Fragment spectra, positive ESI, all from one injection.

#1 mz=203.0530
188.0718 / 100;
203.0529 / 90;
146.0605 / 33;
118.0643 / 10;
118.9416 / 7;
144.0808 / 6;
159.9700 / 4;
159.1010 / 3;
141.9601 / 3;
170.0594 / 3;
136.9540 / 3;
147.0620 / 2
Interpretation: Likely calcium adduct ion: CaC6H15N2OS+. (p = 0.57). Elutes at 32 s.

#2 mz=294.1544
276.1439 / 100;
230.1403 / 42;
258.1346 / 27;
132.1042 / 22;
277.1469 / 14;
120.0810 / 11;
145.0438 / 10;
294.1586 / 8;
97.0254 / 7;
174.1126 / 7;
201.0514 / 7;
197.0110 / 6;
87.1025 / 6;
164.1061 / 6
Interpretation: Ion C12H24NO7+, likely [M+H]+ of C12H23NO7; structure open. (p = 0.78). Elutes at 38 s.
Assigned peaks: m/z 276.1439 C12H22NO6+; m/z 258.1346 C12H20NO5+; m/z 174.1126 C8H16NO3+; m/z 120.0810 C8H10N+

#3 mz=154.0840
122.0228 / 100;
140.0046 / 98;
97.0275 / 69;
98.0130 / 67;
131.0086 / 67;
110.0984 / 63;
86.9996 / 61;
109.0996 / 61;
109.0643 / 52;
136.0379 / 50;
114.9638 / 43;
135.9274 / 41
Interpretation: Best ion formula, uncertain: C6H13NNaO2+. Another ion of the same compound would help confirm this. Elutes at 41 s.

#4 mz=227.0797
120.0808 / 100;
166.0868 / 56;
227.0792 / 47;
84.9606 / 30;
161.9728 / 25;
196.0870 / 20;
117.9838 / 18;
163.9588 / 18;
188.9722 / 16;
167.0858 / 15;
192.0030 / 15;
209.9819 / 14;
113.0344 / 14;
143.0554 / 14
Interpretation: The ion is C11H12N2NaO2+. Another ion of the same compound would help confirm this. Much of the strong signal is not assigned to this ion. Elutes at 42 s.

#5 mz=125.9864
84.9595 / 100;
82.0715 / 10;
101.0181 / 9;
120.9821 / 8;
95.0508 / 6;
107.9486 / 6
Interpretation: Reads as inorganic or metal-containing ion. (p = 0.65). Elutes at 43 s.

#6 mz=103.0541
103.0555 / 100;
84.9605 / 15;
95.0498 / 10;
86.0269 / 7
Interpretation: Best ion formula, uncertain: C8H7+. A better scan would help confirm this. Elutes at 47 s.

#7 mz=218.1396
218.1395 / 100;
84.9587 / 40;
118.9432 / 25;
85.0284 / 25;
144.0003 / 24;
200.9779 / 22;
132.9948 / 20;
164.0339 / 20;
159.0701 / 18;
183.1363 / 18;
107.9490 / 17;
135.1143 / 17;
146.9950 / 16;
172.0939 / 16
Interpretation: The ion is C10H20NO4+. A better scan would help confirm this. Much of the strong signal is not assigned to this ion. Elutes at 49 s.

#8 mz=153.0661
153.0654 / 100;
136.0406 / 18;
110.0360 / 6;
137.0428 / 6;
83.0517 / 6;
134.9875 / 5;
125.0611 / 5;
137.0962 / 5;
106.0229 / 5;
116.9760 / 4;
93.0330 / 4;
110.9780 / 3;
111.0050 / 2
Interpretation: Best ion formula, uncertain: C7H9N2O2+. Elutes at 49 s.

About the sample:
Source: Homo sapiens
Instrument: maXis 4G
Preparation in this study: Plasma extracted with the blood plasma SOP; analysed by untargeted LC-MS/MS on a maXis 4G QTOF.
Material: blood plasma
Clinical group: healthy
Data set: Nobel twin study blood plasma
Accession: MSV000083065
